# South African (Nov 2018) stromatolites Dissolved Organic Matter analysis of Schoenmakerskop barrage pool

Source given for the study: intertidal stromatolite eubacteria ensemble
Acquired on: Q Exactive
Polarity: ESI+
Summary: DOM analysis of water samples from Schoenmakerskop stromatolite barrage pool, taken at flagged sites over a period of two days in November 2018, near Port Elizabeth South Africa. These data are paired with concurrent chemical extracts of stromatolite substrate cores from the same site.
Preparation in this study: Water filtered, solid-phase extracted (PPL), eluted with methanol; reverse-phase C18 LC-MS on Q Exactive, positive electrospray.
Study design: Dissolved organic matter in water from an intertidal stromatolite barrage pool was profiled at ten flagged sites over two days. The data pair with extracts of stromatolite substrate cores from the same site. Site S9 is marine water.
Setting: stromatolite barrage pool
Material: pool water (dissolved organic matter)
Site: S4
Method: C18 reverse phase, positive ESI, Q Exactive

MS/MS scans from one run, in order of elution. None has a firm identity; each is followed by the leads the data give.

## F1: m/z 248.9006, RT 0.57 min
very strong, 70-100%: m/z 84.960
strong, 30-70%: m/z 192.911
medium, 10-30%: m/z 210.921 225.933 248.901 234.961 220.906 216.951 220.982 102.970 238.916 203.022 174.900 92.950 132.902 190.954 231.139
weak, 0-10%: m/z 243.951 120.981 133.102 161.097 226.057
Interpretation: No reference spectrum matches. Formula: undetermined. Precursor loses CO to 220.906, C2H2O3 to 174.900.

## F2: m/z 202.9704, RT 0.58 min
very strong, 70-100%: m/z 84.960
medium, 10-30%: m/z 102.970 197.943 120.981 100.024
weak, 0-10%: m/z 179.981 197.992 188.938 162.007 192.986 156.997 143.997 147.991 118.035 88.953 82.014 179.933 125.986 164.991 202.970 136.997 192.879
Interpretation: Likely inorganic or metal-containing ion. Estimated probability 0.65.

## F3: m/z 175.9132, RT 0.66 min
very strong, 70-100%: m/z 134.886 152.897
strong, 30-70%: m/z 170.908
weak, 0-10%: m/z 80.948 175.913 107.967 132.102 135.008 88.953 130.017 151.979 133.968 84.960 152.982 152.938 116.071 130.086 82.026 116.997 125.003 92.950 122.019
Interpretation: Likely inorganic or metal-containing ion. Estimated probability 0.65.

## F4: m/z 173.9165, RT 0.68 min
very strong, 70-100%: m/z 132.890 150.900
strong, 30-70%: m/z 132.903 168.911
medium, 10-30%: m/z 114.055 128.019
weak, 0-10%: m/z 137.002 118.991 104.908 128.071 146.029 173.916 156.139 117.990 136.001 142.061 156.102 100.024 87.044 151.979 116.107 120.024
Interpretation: Likely inorganic or metal-containing ion. A better scan would help confirm this. Estimated probability 0.78.

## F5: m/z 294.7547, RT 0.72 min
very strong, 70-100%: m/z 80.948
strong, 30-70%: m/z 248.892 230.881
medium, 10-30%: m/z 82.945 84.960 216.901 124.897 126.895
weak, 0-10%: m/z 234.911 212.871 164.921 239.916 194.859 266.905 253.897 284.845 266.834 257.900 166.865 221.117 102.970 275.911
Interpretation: Likely inorganic or metal-containing ion. Estimated probability 0.65.

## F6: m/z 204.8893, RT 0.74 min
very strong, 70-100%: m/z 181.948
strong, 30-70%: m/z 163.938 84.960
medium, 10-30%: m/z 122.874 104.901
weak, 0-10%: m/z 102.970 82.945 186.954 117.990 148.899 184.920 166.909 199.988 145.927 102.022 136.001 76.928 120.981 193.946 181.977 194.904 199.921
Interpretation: Likely inorganic or metal-containing ion. Estimated probability 0.80.

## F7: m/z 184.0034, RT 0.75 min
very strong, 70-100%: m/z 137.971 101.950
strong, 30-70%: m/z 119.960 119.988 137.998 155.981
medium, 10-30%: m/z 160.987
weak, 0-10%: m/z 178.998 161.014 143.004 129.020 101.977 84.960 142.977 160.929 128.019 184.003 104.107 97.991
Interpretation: Likely inorganic or metal-containing ion. Estimated probability 0.80.

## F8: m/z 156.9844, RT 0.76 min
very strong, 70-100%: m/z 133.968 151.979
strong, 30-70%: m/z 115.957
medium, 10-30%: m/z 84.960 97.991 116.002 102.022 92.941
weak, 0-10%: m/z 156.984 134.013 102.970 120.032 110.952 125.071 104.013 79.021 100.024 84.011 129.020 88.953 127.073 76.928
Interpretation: Likely inorganic or metal-containing ion. Estimated probability 0.80.

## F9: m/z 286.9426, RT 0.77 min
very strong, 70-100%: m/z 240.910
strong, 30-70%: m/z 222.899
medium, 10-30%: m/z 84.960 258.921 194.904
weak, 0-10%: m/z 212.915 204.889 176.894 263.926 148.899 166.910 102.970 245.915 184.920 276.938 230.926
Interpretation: Likely inorganic or metal-containing ion. Estimated probability 0.80.

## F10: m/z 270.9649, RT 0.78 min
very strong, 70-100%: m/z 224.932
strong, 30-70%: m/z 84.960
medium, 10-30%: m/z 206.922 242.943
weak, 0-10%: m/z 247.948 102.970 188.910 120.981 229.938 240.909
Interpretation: Likely inorganic or metal-containing ion. Estimated probability 0.80.

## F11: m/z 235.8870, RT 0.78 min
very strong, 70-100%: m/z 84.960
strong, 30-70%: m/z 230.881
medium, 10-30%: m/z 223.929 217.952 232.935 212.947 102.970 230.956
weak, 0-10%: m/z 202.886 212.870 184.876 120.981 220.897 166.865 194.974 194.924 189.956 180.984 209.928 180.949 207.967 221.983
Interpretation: Likely inorganic or metal-containing ion. Estimated probability 0.80.

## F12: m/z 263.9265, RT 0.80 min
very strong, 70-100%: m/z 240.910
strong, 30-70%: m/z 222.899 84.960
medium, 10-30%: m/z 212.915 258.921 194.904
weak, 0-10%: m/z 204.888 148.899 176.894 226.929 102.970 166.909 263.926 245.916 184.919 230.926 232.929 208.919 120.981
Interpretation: Likely inorganic or metal-containing ion. Estimated probability 0.80.

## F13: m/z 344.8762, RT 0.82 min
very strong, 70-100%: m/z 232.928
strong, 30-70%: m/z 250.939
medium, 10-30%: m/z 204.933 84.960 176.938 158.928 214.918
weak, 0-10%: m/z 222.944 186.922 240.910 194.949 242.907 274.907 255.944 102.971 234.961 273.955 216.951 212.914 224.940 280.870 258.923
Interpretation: Likely inorganic or metal-containing ion. Estimated probability 0.80.

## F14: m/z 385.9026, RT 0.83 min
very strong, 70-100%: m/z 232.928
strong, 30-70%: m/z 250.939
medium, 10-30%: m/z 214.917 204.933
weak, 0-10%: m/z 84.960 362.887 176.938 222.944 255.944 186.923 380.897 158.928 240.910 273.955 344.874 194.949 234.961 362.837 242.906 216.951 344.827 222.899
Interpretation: Likely inorganic or metal-containing ion. Estimated probability 0.80.

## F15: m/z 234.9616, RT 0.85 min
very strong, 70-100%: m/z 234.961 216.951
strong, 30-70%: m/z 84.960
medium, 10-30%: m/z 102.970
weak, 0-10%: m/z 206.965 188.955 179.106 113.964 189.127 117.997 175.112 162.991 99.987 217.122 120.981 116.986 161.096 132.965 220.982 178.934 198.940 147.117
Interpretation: Likely inorganic or metal-containing ion. Estimated probability 0.80.

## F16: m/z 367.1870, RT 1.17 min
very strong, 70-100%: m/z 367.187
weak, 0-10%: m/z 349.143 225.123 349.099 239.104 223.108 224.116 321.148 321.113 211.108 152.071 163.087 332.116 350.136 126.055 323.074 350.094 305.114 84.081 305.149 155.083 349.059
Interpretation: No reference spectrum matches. Formula: undetermined. Fragments with one fitting formula: 152.071 C8H10NO2+, 126.055 C6H8NO2+, 84.081 C5H10N+. Commonly read as 84.081 (lysine or pipecolate immonium), though other structures fit.

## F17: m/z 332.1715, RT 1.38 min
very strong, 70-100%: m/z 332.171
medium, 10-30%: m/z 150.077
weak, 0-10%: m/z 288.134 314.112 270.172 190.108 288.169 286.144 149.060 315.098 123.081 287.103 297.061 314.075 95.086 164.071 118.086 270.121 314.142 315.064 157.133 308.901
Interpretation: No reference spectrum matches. Ranked ion formulas (unconfirmed): C16H22N5O3+ (56% of fragment height). Fragments with one fitting formula: 157.133 C8H17N2O+, 150.077 C6H8N5+, 118.086 C5H12NO2+, 95.086 C7H11+.

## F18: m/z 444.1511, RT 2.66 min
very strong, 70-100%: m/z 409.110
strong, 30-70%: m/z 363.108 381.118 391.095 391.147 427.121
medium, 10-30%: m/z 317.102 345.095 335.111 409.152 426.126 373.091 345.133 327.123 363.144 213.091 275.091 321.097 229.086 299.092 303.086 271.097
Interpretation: Composition C19H26NO11+; not identified further. Estimated probability 1.00.
Peaks: 213.091: C14H13O2+; 229.086: C14H13O3+; 271.097: C16H15O4+; 275.091: C15H15O5+; 299.092: C17H15O5+; 303.086: C16H15O6+; 317.102: C17H17O6+; 321.097: C16H17O7+; 363.108: C18H19O8+ (CH7NO3 lost); 373.091: C19H17O8+ (H9NO3 lost); 381.118: C18H21O9+ (CH5NO2 lost); 391.147: C16H25NO10+•

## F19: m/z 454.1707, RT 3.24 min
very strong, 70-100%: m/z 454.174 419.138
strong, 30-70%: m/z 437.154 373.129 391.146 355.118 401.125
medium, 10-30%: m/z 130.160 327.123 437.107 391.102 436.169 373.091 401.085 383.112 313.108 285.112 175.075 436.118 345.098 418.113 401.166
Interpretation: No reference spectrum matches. Formula: undetermined. Fragments with one fitting formula: 130.160 C8H20N+.

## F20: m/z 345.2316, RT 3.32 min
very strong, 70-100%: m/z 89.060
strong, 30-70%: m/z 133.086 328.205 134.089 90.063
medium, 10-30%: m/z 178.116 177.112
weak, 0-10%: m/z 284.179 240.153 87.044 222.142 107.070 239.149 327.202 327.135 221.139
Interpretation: [M+NH4]+ of C14H30O8, probably heptaethylene glycol, OCCOCCOCCOCCOCCOCCOCCO. Likely class: Organooxygen compounds. What was isolated is the M+1 isotope of that ion. Estimated probability 0.89.

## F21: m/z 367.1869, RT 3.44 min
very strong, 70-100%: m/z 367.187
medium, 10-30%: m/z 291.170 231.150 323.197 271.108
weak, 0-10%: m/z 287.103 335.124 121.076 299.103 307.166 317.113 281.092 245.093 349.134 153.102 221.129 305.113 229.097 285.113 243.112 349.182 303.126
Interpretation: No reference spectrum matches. Ranked ion formulas (unconfirmed): C18H27N2O6+ (64% of fragment height). Precursor loses CO2 to 323.197, C2H4O2 to 307.166, C6H10O4 to 221.129. Fragments with one fitting formula: 153.102 C8H13N2O+, 121.076 C7H9N2+.

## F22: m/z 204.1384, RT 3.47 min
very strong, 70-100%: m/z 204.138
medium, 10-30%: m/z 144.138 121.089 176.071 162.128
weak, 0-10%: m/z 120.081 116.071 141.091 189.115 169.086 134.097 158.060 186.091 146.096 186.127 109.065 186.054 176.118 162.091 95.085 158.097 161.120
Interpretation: Composition C13H18NO+; not identified further.
